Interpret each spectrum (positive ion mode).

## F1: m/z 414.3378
55.055 1 C4H7+
59.061 1
65.073 1
67.055 1 C5H7+
69.070 2 C5H9+
70.066 5 C4H8N+
72.081 3 C4H10N+
81.070 3 C6H9+
82.041 1
83.891 1
84.081 2 C5H10N+
86.061 1 C4H8NO+
86.097 2 C5H12N+
87.044 1 C4H7O2+
89.060 3
93.070 1 C7H9+
95.086 1 C7H11+
99.081 1 C6H11O+
102.872 1
107.086 1 C8H11+
109.101 1 C8H13+
110.072 1
117.003 1
121.101 1 C9H13+
133.086 1
139.076 1 C8H11O2+
146.060 1 C9H8NO+
147.117 1 C11H15+
156.078 1
159.117 1 C12H15+
171.118 1
271.208 1
379.298 1 C27H39O+ (loss of H2O + NH3)
395.296 3
397.308 1
414.337 100 precursor
Which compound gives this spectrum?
Best ion formula, uncertain: C27H44NO2+. Estimated probability 0.84. RT 217 s.
Candidates for C27H43NO2 [M+H]+, with the chance of each: Solasodine, CC1CCC2(NC1)OC1CC3C4CC=C5CC(O)CCC5(C)C4CCC3(C)C1C2C, p=0.17 | none of these, p=0.83

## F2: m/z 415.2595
59.050 1 C3H7O+
67.055 1 C5H7+
69.070 1 C5H9+
70.065 5 C4H8N+
72.081 2 C4H10N+
73.029 3 C3H5O2+
81.033 1 C5H5O+
81.070 4 C6H9+
84.044 1 C4H6NO+
84.081 2 C5H10N+
86.060 1 C4H8NO+
86.097 5 C5H12N+
87.044 1 C4H7O2+
89.060 9
93.070 1 C7H9+
102.091 2 C5H12NO+
104.071 4 C4H10NO2+
104.107 1 C5H14NO+
109.101 1 C8H13+
119.086 1 C9H11+
123.116 1
127.084 1 C4H12N2NaO+
133.086 5
133.101 1 C10H13+
136.106 1
145.100 1
149.133 1 C11H17+
175.149 1 C13H19+
177.113 1
228.105 1
244.137 1
251.823 1
397.248 4 C22H34N2NaO3+ (loss of H2O)
397.310 3
398.242 1
415.258 100 precursor
What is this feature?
Best ion formula, uncertain: C22H36N2NaO4+. Another ion of the same compound would help confirm this. Estimated probability 0.85. RT 215 s.

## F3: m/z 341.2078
86.097 6 C5H12N+
109.065 7 C7H9O+
114.055 33 C5H8NO2+
126.055 4 C6H8NO2+
182.118 100 C10H16NO2+
183.121 11
295.201 6 C16H27N2O3+ (loss of CH2O2)
What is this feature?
C17H29N2O5+; most likely C17H28N2O5 as [M+H]+. No structure assigned. A better scan would help confirm this. Estimated probability 0.80. RT 209 s.

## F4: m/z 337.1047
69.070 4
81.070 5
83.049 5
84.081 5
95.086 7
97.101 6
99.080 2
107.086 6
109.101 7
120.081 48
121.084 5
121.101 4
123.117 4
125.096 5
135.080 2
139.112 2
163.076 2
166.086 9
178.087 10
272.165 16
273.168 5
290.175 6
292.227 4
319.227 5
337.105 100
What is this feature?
Low-mass fragments fit 123.117 C9H15+, 121.101 C9H13+, 109.101 C8H13+, 107.086 C8H11+, 97.101 C7H13+, 95.086 C7H11+, 84.081 C5H10N+, 81.070 C6H9+, 69.070 C5H9+. RT 209 s.

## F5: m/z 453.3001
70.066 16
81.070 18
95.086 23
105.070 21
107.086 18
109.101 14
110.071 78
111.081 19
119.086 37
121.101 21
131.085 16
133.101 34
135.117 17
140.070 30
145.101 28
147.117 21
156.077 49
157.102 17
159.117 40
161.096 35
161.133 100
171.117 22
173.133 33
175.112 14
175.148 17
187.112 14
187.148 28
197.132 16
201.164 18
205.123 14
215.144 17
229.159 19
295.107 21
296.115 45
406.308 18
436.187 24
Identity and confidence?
Low-mass fragments fit 173.133 C13H17+, 171.117 C13H15+, 161.133 C12H17+, 159.117 C12H15+, 157.102 C12H13+, 147.117 C11H15+, 145.101 C11H13+, 135.117 C10H15+, 133.101 C10H13+, 131.085 C10H11+, 121.101 C9H13+, 119.086 C9H11+, 111.081 C7H11O+, 109.101 C8H13+, 107.086 C8H11+, 105.070 C8H9+, 95.086 C7H11+, 81.070 C6H9+, 70.066 C4H8N+. RT 216 s.

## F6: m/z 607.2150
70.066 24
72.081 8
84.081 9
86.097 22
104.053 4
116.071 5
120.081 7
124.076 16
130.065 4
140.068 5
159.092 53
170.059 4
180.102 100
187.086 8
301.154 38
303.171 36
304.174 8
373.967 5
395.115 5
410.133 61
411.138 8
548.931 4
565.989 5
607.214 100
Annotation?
Low-mass fragments fit 159.092 C10H11N2+, 116.071 C5H10NO2+, 86.097 C5H12N+, 84.081 C5H10N+, 72.081 C4H10N+, 70.066 C4H8N+. Candidate ion formulas, none certain: C28H35N2O13+ (score 0.13, explains 92%). RT 212 s.

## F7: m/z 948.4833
60.045 5 C2H6NO+
70.066 53 C4H8N+
86.097 31 C5H12N+
120.081 20
141.102 40 C7H13N2O+
157.134 4 C8H17N2O+
167.082 5 C8H11N2O2+
169.097 100 C8H13N2O2+
170.101 5
173.129 61 C8H17N2O2+
188.071 15 C11H10NO2+
201.124 28 C9H17N2O3+
205.098 19 C11H13N2O2+
235.108 12 C12H15N2O3+
245.129 8 C14H17N2O2+
282.181 26 C14H24N3O3+
316.150 30
318.181 15
486.271 21
487.275 5
Identity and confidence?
Best ion formula, uncertain: C47H66N9O12+. Estimated probability 0.87. RT 215 s.

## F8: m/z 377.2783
67.055 25 C5H7+
69.070 19 C5H9+
70.066 59 C4H8N+
71.086 9 C5H11+
72.081 74 C4H10N+
79.055 20 C6H7+
81.070 46 C6H9+
84.081 20 C5H10N+
85.065 19 C5H9O+
86.097 19 C5H12N+
93.070 32 C7H9+
95.086 42 C7H11+
97.065 10 C6H9O+
97.101 10 C7H13+
105.070 19 C8H9+
107.086 30 C8H11+
109.101 24 C8H13+
119.086 11 C9H11+
121.101 51 C9H13+
123.117 9 C9H15+
131.085 9 C10H11+
133.101 21 C10H13+
135.117 28 C10H15+
137.096 8 C9H13O+
145.101 11 C11H13+
147.117 20 C11H15+
149.096 9 C10H13O+
149.133 20 C11H17+
272.200 34 C18H26NO+
277.215 19 C18H29O2+
305.247 10 C20H33O2+ (loss of C2H4N2O)
337.106 10
342.243 25 C22H32NO2+ (loss of H2O + NH3)
359.223 11
359.270 26 C22H35N2O2+ (loss of H2O)
377.281 100 precursor
Which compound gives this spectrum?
Best ion formula, uncertain: C22H37N2O3+. Estimated probability 0.72. RT 217 s.

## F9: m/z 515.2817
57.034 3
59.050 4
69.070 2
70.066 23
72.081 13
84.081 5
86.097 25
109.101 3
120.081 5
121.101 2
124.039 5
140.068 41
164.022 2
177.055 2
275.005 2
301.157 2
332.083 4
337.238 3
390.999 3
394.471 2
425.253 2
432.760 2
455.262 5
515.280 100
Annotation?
Precursor loses C2H4O2 to 455.262. Low-mass fragments fit 121.101 C9H13+, 109.101 C8H13+, 86.097 C5H12N+, 84.081 C5H10N+, 72.081 C4H10N+, 70.066 C4H8N+, 69.070 C5H9+, 59.050 C3H7O+, 57.034 C3H5O+. RT 208 s.

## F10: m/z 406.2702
69.070 4 C5H9+
70.066 7 C4H8N+
72.081 13 C4H10N+
81.070 6 C6H9+
86.097 94 C5H12N+
87.100 5
93.070 4 C7H9+
95.086 6 C7H11+
107.086 6 C8H11+
109.101 7 C8H13+
119.085 4 C9H11+
120.081 100
121.084 7
121.102 5 C9H13+
145.102 5 C11H13+
146.118 33 C7H16NO2+
157.102 4 C12H13+
209.133 5 C16H17+
233.165 63 C14H21N2O+
234.168 7
261.160 20 C15H21N2O2+
293.186 12 C16H25N2O3+
307.241 4
325.253 7
333.222 5
343.264 6
351.233 7
353.248 13 C22H31N3O+•
369.244 5
371.259 5
387.254 4
389.271 5
Best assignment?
C22H36N3O4+; most likely C22H35N3O4 as [M+H]+. No structure assigned. Estimated probability 0.80. RT 208 s.

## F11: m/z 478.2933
86.097 11 C5H12N+
104.107 100 C5H14NO+
105.111 4
184.074 23 C5H15NO4P+
What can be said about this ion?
C23H45NO7P+; most likely C23H44NO7P as [M+H]+. No structure assigned. Estimated probability 0.85. RT 215 s.

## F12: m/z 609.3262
70.066 9 C4H8N+
84.082 9 C5H10N+
86.097 9 C5H12N+
124.076 10 C7H10NO+
130.087 4 C6H12NO2+
180.102 100 C10H14NO2+
181.106 13
303.170 37 C17H23N2O3+
304.175 10
What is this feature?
Best ion formula, uncertain: C33H45N4O7+. Likely class: Tetrapyrroles and derivatives. Estimated probability 0.87. RT 216 s.

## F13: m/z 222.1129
58.066 45 C3H8N+
59.073 3
69.070 3 C5H9+
73.029 50 C3H5O2+
81.070 8 C6H9+
87.044 2 C4H7O2+
89.060 33
90.977 21
91.054 15 C7H7+
93.070 10 C7H9+
95.086 11 C7H11+
105.070 7 C8H9+
107.049 2 C7H7O+
107.086 3 C8H11+
109.101 3 C8H13+
119.049 39 C8H7O+
119.085 3 C9H11+
121.101 4 C9H13+
123.080 3 C8H11O+ (loss of C4H5NO2)
133.065 3 C9H9O+ (loss of C3H7NO2)
133.086 12
135.044 9 C8H7O2+ (loss of C4H9NO)
149.023 3 C8H5O3+ (loss of C4H11N)
151.097 2
163.039 18 C9H7O3+ (loss of C3H9N)
163.076 3 C10H11O2+ (loss of C2H5NO)
163.087 3
163.148 3
175.148 3
176.980 9
177.139 7
178.123 41 C11H16NO+ (loss of CO2)
179.127 3
195.123 8
199.996 12
222.113 100 precursor
Best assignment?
Best ion formula, uncertain: C12H16NO3+. Estimated probability 0.61. RT 214 s.

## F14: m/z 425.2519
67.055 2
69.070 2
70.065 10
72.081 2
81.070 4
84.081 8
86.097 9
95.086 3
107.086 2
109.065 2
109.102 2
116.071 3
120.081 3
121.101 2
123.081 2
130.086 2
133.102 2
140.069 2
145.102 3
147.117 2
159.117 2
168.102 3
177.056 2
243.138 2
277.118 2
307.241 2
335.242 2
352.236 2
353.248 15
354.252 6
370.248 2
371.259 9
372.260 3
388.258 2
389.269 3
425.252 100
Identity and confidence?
Low-mass fragments fit 159.117 C12H15+, 147.117 C11H15+, 145.102 C11H13+, 133.102 C10H13+, 123.081 C8H11O+, 121.101 C9H13+, 116.071 C5H10NO2+, 109.102 C8H13+, 109.065 C7H9O+, 107.086 C8H11+, 95.086 C7H11+, 86.097 C5H12N+, 84.081 C5H10N+, 81.070 C6H9+, 72.081 C4H10N+, 70.065 C4H8N+, 69.070 C5H9+, 67.055 C5H7+. RT 213 s.

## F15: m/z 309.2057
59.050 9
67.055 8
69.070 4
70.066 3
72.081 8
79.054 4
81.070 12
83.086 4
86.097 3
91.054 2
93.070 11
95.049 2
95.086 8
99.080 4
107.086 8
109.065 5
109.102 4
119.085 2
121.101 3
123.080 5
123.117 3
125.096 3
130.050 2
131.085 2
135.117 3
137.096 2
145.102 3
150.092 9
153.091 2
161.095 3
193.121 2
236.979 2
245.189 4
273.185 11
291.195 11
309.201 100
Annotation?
Precursor loses H2O to 291.195, 2 H2O to 273.185, CH2O2 + H2O to 245.189. Low-mass fragments fit 145.102 C11H13+, 135.117 C10H15+, 131.085 C10H11+, 123.117 C9H15+, 121.101 C9H13+, 119.085 C9H11+, 109.102 C8H13+, 107.086 C8H11+, 95.086 C7H11+, 93.070 C7H9+, 91.054 C7H7+, 86.097 C5H12N+, 83.086 C6H11+, 81.070 C6H9+, 79.054 C6H7+, 72.081 C4H10N+, 70.066 C4H8N+, 69.070 C5H9+, 67.055 C5H7+, 59.050 C3H7O+. RT 214 s.

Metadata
Species: Mus musculus
Instrument: QExactive
Run details: material: feces; strain: DBA/2J; time: 1 week
Title: Mouse Paroxetine administration
Repository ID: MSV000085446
